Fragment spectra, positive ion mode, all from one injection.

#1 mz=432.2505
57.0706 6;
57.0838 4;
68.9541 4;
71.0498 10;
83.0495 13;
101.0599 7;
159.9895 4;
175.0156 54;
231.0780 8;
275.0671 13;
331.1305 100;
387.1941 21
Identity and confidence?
Precursor loses C2H7N to 387.1941. Ranked ion formulas (unconfirmed): C21H39NO6P+ (74% of fragment height). If C21H39NO6P+: fragment formulas: 387.1941 C19H32O6P+, 331.1305 C15H24O6P+, 231.0780 C10H16O4P+, 175.0156 C6H8O4P+, 101.0599 C5H9O2+, 83.0495 C5H7O+, 71.0498 C4H7O+, 57.0706 C4H9+. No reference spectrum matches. RT 4.8 min.

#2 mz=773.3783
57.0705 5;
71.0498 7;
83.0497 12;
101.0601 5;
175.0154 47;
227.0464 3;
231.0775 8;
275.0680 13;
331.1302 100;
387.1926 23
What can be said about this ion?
Low-mass fragments fit 101.0601 C5H9O2+, 83.0497 C5H7O+, 71.0498 C4H7O+. Formula: undetermined. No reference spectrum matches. RT 4.8 min.

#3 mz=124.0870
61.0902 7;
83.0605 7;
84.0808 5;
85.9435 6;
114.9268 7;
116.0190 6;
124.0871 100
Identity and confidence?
Best ion formula, uncertain: C6H10N3+. A better scan would help confirm this. RT 4.8 min.

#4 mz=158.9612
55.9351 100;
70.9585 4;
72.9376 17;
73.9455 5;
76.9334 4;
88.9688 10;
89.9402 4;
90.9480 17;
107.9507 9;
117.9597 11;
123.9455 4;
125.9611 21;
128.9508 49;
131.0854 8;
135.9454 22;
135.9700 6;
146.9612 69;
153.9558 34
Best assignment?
Likely inorganic or metal-containing ion. Estimated probability 0.80. RT 4.9 min.

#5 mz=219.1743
119.0857 5 (C9H11+);
121.1012 7 (C9H13+ loss of C6H10O);
134.8485 4;
203.1428 20 (C14H19O+ loss of CH4);
219.1743 100 (precursor)
Best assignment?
C15H23O+; most likely C15H22O as [M+H]+. No structure assigned. Estimated probability 0.77. RT 5.0 min.
Structure candidates for C15H22O [M+H]+, most likely first: Turmerone, CC(C)=CC(=O)CC(C)C1=CCC(C)=CC1 0.31; Tumerone, CC(C)=CC(=O)CC(C)C1=CC=C(C)CC1 0.05; other 0.64

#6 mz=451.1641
57.0705 16 (C4H9+);
83.0496 39 (C5H7O+);
117.0102 33;
135.0203 10 (C4H8O3P+);
147.0206 10 (C5H8O3P+);
165.0309 40 (C5H10O4P+);
175.0154 66 (C6H8O4P+);
181.0255 10;
231.0788 11 (C10H16O4P+);
275.0676 19;
313.1197 9 (C15H22O5P+);
321.0280 10;
331.1299 100;
377.0905 29;
387.1927 22;
395.1016 34;
433.1545 18 (C19H31O7P2+ loss of H2O);
451.1652 10 (precursor)
Best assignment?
Best ion formula, uncertain: C19H33O8P2+. Estimated probability 0.61. RT 5.1 min.

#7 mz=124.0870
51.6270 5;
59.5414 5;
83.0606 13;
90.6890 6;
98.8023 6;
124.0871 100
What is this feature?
Composition C6H10N3+; not identified further. A better scan would help confirm this. RT 5.1 min.

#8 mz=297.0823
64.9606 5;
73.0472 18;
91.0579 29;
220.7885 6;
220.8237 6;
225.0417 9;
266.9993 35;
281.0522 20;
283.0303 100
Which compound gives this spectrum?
Probably not a sample metabolite as such: iron adduct ion, FeC10H25O4S+. Estimated probability 0.68. RT 5.1 min.

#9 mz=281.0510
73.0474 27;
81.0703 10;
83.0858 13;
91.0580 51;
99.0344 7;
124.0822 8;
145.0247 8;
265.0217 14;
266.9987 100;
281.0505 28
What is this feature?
Likely siloxane background ion. Estimated probability 0.95. RT 5.2 min.

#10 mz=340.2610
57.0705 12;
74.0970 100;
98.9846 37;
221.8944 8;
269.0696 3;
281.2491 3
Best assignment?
Low-mass fragments fit 74.0970 C4H12N+, 57.0705 C4H9+. Ranked ion formulas (unconfirmed): C21H35NNaO+ (75% of fragment height). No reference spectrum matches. RT 5.3 min.

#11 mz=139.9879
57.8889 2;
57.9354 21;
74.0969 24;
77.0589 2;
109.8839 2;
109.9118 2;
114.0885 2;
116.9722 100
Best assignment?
Likely inorganic or metal-containing ion. A better scan would help confirm this. Estimated probability 0.78. RT 5.4 min.

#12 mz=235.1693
57.0706 36 (C4H9+);
95.0859 7 (C7H11+);
103.9478 5;
125.8757 5;
179.1066 32 (C11H15O2+ loss of C4H8);
218.2567 28;
226.9615 4;
235.1689 100 (precursor)
Which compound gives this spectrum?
[M+H]+ of C15H22O2; best candidate, uncertain: 3,5-Ditert-butyl-4-hydroxybenzaldehyde, CC(C)(C)c1cc(C=O)cc(C(C)(C)C)c1O. Estimated probability 0.63. RT 5.5 min.
Structure candidates for C15H22O2 [M+H]+, most likely first: 3,5-Ditert-butyl-4-hydroxybenzaldehyde, CC(C)(C)c1cc(C=O)cc(C(C)(C)C)c1O 0.63; 3,5-Di-tert-butylsalicylaldehyde, CC(C)(C)c1cc(C=O)c(O)c(C(C)(C)C)c1 0.06; other 0.31

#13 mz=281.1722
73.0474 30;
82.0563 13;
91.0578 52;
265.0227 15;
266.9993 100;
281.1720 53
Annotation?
Likely siloxane background ion. Estimated probability 0.95. RT 5.6 min.

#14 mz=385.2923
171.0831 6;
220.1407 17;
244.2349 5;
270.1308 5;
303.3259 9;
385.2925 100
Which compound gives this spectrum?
Composition C20H42NaO5+; not identified further. Another ion of the same compound would help confirm this. RT 5.7 min.

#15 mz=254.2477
55.0550 36 (C4H7+);
57.0705 70 (C4H9+);
69.0705 96 (C5H9+);
71.0861 37 (C5H11+);
81.0703 34 (C6H9+);
83.0860 100 (C6H11+);
95.0859 30 (C7H11+);
97.0650 26 (C6H9O+);
97.1015 69 (C7H13+);
100.0762 23 (C5H10NO+);
109.1013 22 (C8H13+);
111.1172 22 (C8H15+);
114.0916 31 (C6H12NO+);
121.1018 29 (C9H13+);
135.1169 33 (C10H15+);
219.2117 39 (C16H27+ loss of H2O + NH3);
237.2216 23 (C16H29O+ loss of NH3);
254.2477 53 (precursor)
What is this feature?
C16H32NO+; most likely C16H31NO as [M+H]+. No structure assigned. Estimated probability 0.75. RT 5.7 min.

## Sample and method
Sample origin: Synechococcus elongatus
Mass spectrometer: Q Exactive HF
Preparation in this study: Cell extract incubated 2 h with E. coli CutA, precipitated/extracted with ethyl acetate, dried, resuspended in 50% MeOH; LC-MS on Q Exactive HF.
Sample: material: cell extract; genotype: cutA knockout; extract: ethyl acetate, resuspended in 50% methanol; treatment: no protein control
Project: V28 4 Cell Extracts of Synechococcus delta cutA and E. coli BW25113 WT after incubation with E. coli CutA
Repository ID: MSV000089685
